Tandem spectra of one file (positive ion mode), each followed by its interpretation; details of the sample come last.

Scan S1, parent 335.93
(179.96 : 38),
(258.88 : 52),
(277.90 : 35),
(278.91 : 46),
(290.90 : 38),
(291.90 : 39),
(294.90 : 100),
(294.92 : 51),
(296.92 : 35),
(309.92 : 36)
Reads as inorganic or metal-containing ion. Confidence 0.65. Observed at 13.8 min.

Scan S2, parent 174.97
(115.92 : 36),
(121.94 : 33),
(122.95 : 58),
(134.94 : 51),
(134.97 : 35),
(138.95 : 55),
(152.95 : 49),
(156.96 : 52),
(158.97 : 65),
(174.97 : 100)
Reads as inorganic or metal-containing ion. Confidence 0.65. Observed at 13.8 min.

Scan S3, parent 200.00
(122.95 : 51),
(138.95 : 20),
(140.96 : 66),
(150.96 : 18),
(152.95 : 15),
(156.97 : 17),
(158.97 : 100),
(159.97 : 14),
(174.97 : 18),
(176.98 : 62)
Reads as inorganic or metal-containing ion. Confidence 0.80. Observed at 13.8 min.

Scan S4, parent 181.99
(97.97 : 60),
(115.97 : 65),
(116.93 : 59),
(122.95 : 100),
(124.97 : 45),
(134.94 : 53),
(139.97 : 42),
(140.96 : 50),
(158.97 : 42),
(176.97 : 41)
Reads as inorganic or metal-containing ion. Confidence 0.65. Observed at 13.8 min.

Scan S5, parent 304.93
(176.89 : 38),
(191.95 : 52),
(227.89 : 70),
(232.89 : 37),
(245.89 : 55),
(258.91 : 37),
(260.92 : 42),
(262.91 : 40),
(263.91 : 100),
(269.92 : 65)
Reads as inorganic or metal-containing ion. Confidence 0.65. Observed at 13.8 min.

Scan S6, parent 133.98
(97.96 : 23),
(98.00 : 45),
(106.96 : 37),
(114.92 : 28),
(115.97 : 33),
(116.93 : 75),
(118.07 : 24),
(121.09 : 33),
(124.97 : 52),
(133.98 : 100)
Reads as inorganic or metal-containing ion. Confidence 0.80. Observed at 13.9 min.

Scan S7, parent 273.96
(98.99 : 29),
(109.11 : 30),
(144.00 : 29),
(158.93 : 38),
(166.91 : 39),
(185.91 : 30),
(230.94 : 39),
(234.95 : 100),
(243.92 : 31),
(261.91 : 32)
Reads as inorganic or metal-containing ion. Confidence 0.65. Observed at 13.9 min.

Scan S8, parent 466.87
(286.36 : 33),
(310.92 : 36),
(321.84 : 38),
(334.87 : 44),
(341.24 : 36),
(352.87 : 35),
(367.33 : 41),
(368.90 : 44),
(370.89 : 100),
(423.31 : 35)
Reads as inorganic or metal-containing ion. Confidence 0.65. Observed at 13.9 min.

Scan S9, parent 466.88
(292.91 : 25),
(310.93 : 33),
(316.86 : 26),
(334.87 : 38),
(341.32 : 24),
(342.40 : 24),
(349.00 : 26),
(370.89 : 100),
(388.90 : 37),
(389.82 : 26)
Reads as inorganic or metal-containing ion. Confidence 0.65. Observed at 13.9 min.

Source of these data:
Organism: Homo sapiens
Instrument: maXis
This injection: method: maXis qTOF, positive mode; extract: ethyl acetate then methanol; clinical group: cystic fibrosis; material: sputum
Data set: 4y longitudinal
